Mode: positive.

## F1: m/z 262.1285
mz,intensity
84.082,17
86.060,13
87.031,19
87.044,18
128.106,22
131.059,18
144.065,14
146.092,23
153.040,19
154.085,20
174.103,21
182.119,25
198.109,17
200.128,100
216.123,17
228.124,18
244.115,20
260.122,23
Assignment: Likely formula C11H19NO6 ([M+H]+, ion C11H20NO6+). RT 0.3 min.
Assigned peaks: 216.123 C10H18NO4+ (loss of CH2O2); 200.128 C10H18NO3+ (loss of CH2O3); 153.040 C4H9O6+; 144.065 C6H10NO3+; 128.106 C7H14NO+; 87.044 C4H7O2+; 86.060 C4H8NO+

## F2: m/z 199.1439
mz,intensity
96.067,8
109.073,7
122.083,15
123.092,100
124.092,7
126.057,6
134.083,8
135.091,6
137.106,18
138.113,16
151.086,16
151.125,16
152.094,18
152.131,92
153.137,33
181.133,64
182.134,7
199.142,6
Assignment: Likely formula C10H18N2O2 ([M+H]+, ion C10H19N2O2+). Class: Azoles. RT 0.4 min.
Assigned peaks: 199.142 precursor; 181.133 C10H17N2O+ (loss of H2O); 152.094 C8H12N2O+•; 151.086 C8H11N2O+ (loss of C2H8O); 135.091 C8H11N2+ (loss of C2H8O2); 123.092 C7H11N2+ (loss of C3H8O2); 122.083 C7H10N2+•

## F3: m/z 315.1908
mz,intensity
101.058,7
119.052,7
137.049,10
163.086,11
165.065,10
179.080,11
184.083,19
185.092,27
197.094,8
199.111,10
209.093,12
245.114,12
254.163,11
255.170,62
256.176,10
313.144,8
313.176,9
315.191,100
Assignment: Losses from the precursor: C2H4O2 to 255.170. Formula candidates: C15H27N2O5+ (score 0.23, explains 52%). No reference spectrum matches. RT 0.5 min.

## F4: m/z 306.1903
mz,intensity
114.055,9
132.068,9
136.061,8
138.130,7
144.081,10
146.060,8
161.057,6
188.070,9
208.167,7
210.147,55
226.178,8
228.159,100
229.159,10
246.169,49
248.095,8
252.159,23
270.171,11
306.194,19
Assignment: Likely formula C14H27NO6 ([M+H]+, ion C14H28NO6+). This scan alone may not settle the call. RT 2.7 min.
Assigned peaks: 306.194 precursor; 252.159 C14H22NO3+ (loss of 3 H2O); 246.169 C12H24NO4+ (loss of C2H4O2); 228.159 C12H22NO3+ (loss of C2H6O3); 146.060 C9H8NO+; 144.081 C10H10N+; 114.055 C5H8NO2+

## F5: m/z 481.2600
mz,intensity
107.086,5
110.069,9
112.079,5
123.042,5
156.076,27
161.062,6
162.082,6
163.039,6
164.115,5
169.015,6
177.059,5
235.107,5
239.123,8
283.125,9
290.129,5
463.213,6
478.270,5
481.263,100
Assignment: By mass alone: 156.076 C6H10N3O2+, 107.086 C8H11+. Formula: undetermined. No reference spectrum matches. RT 3.2 min.

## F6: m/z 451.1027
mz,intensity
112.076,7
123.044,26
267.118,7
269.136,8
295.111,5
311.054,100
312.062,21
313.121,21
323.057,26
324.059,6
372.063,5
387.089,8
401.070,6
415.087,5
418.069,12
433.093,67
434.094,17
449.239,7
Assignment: By mass alone: 123.044 C7H7O2+. Formula: undetermined. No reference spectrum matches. RT 3.7 min.

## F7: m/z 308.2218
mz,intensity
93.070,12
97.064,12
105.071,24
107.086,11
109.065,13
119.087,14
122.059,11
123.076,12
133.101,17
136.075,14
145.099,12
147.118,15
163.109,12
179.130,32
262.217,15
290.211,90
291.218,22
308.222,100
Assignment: Likely formula C18H29NO3 ([M+H]+, ion C18H30NO3+). RT 4.3 min.
Assigned peaks: 308.222 precursor; 291.218 C18H29NO2+•; 290.211 C18H28NO2+ (loss of H2O); 262.217 C17H28NO+ (loss of CH2O2); 179.130 C11H17NO+•; 136.075 C8H10NO+; 133.101 C10H13+; 122.059 C7H8NO+; 109.065 C7H9O+; 107.086 C8H11+; 97.064 C6H9O+; 93.070 C7H9+

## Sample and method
Sample origin: Ceratotherium simum simum
Mass spectrometer: maXis
Preparation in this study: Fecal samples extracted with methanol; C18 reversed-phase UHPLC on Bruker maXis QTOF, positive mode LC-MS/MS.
Material: feces
Method: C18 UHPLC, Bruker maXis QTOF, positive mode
Extract: methanol
Study: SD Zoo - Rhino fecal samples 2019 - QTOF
